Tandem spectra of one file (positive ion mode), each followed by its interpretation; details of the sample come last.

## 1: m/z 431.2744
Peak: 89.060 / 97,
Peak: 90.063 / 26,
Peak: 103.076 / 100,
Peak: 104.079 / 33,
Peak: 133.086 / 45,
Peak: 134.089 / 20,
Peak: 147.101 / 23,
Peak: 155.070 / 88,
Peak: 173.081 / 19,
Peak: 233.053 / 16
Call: Small ions: 89.060 C4H9O2+. tR 3.8 min.

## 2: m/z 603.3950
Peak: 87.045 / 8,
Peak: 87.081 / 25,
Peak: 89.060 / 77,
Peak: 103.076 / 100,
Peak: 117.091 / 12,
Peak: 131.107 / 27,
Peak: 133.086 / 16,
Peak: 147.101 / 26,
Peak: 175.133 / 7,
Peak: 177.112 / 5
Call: Fragment formulas: 147.101 C7H15O3+, 131.107 C7H15O2+, 117.091 C6H13O2+, 103.076 C5H11O2+, 89.060 C4H9O2+, 87.081 C5H11O+. Best ion formula, uncertain: C28H59O13+. tR 3.8 min.

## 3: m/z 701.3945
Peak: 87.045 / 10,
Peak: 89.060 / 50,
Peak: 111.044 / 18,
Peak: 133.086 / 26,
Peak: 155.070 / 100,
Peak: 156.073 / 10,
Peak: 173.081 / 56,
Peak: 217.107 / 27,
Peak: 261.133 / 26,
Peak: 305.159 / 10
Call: Peaks explained: 217.107 C10H17O5+, 173.081 C8H13O4+, 89.060 C4H9O2+. Best ion formula, uncertain: C32H61O16+. tR 3.8 min.

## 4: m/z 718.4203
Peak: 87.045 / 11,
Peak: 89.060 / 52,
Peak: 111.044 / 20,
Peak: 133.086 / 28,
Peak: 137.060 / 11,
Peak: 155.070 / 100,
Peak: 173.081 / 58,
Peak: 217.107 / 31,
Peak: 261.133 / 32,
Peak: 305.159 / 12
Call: Fragment formulas: 305.159 C14H25O7+, 261.133 C12H21O6+, 217.107 C10H17O5+, 173.081 C8H13O4+, 111.044 C6H7O2+, 89.060 C4H9O2+. Ion C32H64NO16+, likely [M+NH4]+ of C32H60O16; structure open. tR 3.7 min.

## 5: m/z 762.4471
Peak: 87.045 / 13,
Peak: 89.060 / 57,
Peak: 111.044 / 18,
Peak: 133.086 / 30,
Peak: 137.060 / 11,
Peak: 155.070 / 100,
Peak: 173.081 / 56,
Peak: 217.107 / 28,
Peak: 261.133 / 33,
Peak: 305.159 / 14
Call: Small ions: 89.060 C4H9O2+, 87.045 C4H7O2+. tR 3.8 min.

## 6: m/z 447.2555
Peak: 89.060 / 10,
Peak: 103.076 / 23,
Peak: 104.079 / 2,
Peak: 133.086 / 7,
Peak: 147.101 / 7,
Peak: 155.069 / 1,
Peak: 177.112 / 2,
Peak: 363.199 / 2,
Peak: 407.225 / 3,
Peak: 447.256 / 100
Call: Fragments: 177.112 C8H17O4+, 147.101 C7H15O3+, 103.076 C5H11O2+, 89.060 C4H9O2+. Ion C20H40NaO9+, likely [M+Na]+ of C20H40O9; structure open. tR 3.8 min.

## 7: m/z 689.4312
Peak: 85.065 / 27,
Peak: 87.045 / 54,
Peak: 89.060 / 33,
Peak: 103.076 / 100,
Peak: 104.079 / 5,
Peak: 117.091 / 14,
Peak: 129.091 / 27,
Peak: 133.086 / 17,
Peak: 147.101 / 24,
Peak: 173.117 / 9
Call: Best ion formula, uncertain: C32H65O15+. tR 3.7 min.

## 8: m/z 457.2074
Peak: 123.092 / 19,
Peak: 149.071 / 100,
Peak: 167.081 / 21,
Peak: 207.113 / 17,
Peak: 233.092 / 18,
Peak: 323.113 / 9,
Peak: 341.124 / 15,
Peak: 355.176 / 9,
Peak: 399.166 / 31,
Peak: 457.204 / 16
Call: Ion formula C20H34NaO10+; adduct and structure open. This ion alone may not settle the call. Some main peaks are unassigned, so the spectrum may be mixed. tR 3.8 min.

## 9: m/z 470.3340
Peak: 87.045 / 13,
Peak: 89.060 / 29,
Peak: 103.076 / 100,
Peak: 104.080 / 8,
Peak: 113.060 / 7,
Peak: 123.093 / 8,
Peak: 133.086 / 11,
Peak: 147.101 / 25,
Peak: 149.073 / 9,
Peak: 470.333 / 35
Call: Small ions: 123.093 C7H11N2+, 89.060 C4H9O2+, 87.045 C4H7O2+. tR 3.8 min.

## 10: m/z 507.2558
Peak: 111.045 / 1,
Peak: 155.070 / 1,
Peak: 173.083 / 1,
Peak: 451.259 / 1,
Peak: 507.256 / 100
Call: Tentatively C=CCOCCOCCOCCOCCOCCOCCOCCOCCOCCOC (C22H44O10, [M+K]+). Likely class: Organooxygen compounds. This ion alone may not settle the call. tR 3.8 min.

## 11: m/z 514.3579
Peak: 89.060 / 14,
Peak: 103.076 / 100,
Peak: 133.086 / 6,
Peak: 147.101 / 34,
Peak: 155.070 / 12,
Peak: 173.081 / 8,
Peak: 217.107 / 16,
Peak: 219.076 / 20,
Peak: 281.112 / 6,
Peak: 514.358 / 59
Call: Best ion formula, uncertain: C24H52NO10+. This ion alone may not settle the call. tR 3.8 min.

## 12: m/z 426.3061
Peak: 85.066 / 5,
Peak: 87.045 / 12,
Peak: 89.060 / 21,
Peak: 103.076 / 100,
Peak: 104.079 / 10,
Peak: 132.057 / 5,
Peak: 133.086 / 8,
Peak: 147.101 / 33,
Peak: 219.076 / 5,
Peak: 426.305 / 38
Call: Main product ions: 147.101 C7H15O3+, 103.076 C5H11O2+. Ion C20H44NO8+, likely [M+NH4]+ of C20H40O8; structure open. tR 3.7 min.

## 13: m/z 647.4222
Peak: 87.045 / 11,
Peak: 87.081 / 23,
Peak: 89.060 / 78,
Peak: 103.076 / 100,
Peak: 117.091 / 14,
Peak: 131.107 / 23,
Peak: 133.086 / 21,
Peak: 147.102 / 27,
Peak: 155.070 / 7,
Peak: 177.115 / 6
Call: Fragments: 103.076 C5H11O2+, 89.060 C4H9O2+. Best ion formula, uncertain: C30H63O14+. tR 3.8 min.
Possible structures for C30H62O14 [M+H]+ (probability): CCCOCCOCCOCCOCCOCCOCCOCCOCCOCCOCCOCCOCCOCCOC (0.08) | COCCOCCOCCOCCOCCOCCOCCOCCOCCOCCOCCOCCOCCOC(C)C (in silico) (0.04) | other (0.88)

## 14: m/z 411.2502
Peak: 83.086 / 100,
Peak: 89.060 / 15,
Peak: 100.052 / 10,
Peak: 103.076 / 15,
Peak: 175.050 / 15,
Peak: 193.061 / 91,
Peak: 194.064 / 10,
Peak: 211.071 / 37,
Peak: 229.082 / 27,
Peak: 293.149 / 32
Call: Tentative formulas, best first: C21H35N2O6+, score 0.58. Top candidate: [M+H]+ of C21H34N2O6. Assuming C21H35N2O6+: main product ions: 193.061 C9H9N2O3+, 83.086 C6H11+. tR 3.8 min.

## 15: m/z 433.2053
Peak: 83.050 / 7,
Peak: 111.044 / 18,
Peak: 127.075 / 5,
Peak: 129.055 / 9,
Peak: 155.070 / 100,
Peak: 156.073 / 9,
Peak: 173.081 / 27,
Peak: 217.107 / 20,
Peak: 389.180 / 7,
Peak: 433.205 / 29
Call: Peaks explained: 217.107 C10H17O5+, 173.081 C8H13O4+. Tentatively 1,4,7,14,17,20-hexaoxacyclohexacosane-8,13,21,26-tetrone, O=C1CCCCC(=O)OCCOCCOC(=O)CCCCC(=O)OCCOCCO1 (C20H32O10, [M+H]+). tR 3.8 min.
Possible structures for C20H32O10 [M+H]+ (probability): 1,4,7,14,17,20-hexaoxacyclohexacosane-8,13,21,26-tetrone, O=C1CCCCC(=O)OCCOCCOC(=O)CCCCC(=O)OCCOCCO1 (0.67) | other (0.33)

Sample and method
Organism or sample type: Homo sapiens
MS platform: Q Exactive
Preparation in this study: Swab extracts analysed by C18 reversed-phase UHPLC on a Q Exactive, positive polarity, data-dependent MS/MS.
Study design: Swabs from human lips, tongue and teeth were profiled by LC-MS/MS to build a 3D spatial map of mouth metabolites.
Method: C18 RP-UHPLC, Q Exactive, positive mode
Material: mouth swab
Project: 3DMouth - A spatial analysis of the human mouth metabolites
Keywords: Human, Swab, Mouth, Teeth
